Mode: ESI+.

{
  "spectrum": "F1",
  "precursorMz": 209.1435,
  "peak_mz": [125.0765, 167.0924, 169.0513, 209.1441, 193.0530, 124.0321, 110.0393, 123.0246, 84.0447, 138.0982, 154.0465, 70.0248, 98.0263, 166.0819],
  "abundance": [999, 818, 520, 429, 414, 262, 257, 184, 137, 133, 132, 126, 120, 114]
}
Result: Not annotated. RT 4.0 min.

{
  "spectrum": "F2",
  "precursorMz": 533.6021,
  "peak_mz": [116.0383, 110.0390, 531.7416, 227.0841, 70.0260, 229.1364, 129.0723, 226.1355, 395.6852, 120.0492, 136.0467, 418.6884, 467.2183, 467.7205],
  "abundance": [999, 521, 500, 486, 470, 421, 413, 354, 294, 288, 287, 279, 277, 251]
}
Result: Not annotated. RT 4.0 min.

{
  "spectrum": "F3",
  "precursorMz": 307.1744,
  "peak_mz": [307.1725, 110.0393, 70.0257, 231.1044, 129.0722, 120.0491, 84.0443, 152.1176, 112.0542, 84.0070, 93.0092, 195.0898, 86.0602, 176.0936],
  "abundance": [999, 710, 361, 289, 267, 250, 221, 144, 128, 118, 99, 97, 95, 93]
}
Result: Low-mass fragments fit 152.1176 C8H14N3+, 86.0602 C4H8NO+, 84.0443 C4H6NO+. RT 4.1 min.

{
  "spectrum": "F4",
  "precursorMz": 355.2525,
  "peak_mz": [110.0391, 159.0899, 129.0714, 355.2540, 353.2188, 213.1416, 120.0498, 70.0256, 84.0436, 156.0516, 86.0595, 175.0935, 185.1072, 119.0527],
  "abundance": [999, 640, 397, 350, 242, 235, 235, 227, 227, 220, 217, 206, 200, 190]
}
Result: Low-mass fragments fit 86.0595 C4H8NO+, 84.0436 C4H6NO+. RT 4.1 min.

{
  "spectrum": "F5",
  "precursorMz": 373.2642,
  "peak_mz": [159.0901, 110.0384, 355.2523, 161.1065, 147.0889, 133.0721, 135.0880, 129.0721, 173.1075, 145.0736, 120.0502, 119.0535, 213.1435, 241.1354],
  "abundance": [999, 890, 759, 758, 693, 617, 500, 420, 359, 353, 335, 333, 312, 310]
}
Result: Precursor loses H2O to 355.2523. Low-mass fragments fit 173.1075 C11H13N2+. RT 4.1 min.

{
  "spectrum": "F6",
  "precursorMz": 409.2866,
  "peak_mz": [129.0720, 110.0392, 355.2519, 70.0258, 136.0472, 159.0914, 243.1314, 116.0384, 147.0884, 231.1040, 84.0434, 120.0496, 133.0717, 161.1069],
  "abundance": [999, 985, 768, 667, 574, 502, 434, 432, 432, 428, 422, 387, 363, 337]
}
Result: Low-mass fragments fit 161.1069 C10H13N2+, 159.0914 C10H11N2+. RT 4.1 min.

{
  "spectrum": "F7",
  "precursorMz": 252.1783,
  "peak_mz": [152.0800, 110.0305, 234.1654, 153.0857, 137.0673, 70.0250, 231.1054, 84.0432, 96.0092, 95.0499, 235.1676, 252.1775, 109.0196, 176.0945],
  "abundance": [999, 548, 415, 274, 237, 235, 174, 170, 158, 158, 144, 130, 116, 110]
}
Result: Unknown. RT 4.2 min.

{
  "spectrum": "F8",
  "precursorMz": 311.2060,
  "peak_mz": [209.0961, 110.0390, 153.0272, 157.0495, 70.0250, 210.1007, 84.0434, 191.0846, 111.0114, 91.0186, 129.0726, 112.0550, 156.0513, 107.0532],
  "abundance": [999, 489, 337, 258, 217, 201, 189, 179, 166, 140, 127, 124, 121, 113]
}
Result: Unassigned. RT 4.3 min.

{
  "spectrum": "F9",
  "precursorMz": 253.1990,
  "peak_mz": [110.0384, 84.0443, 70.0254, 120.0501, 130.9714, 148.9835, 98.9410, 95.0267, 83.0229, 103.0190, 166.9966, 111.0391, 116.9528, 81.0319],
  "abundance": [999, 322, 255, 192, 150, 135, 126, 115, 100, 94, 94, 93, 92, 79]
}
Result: Unknown. RT 4.3 min.

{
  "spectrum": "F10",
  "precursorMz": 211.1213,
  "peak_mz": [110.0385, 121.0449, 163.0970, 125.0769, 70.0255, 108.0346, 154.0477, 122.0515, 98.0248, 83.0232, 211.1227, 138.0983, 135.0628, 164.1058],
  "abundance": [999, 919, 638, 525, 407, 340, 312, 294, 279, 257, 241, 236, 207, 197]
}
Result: Unassigned. RT 4.3 min.

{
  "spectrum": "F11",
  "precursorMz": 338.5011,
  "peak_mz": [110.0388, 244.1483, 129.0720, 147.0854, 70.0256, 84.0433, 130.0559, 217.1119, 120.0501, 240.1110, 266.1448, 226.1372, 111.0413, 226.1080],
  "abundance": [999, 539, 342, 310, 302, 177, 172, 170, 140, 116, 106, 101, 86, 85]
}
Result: No annotation. RT 4.5 min.

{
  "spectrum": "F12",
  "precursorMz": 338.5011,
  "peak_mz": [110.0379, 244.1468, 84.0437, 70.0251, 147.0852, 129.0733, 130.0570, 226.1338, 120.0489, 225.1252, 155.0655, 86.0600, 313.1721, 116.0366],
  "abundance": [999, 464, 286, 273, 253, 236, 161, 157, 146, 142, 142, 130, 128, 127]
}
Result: Low-mass fragments fit 86.0600 C4H8NO+, 84.0437 C4H6NO+. RT 5.1 min.

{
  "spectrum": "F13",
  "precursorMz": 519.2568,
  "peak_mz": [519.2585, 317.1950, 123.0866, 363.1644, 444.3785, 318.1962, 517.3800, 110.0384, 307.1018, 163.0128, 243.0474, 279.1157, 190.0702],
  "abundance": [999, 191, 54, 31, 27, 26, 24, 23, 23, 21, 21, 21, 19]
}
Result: Tentative formulas, best first: C24H43N2O6S2+, score 0.08. RT 5.6 min.

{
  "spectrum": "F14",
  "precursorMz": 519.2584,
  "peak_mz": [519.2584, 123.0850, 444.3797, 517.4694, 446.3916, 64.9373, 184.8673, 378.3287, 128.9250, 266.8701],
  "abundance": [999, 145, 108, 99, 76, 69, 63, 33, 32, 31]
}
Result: Tentative composition C27H34F3N4O3+. A better scan would help confirm this. RT 6.4 min.

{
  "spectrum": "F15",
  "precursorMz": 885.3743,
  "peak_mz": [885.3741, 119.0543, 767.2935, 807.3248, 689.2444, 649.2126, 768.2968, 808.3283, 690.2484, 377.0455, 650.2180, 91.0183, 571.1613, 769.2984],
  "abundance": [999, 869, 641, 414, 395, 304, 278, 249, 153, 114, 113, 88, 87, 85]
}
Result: Tentative composition C42H61O20+. Another ion of the same compound would help confirm this. Confidence 0.69. RT 6.6 min.
Peak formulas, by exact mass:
- m/z 885.3741 C42H61O20+ (precursor)
- m/z 807.3248 C36H55O20+ (loss of C6H6)
- m/z 649.2126 C31H37O15+

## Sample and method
Species: Paenibacillus
Mass spectrometer: impact HD
Time: 48 h
Material: bacterial culture extract
Treatment: coffee extract
Medium: BHI
Title: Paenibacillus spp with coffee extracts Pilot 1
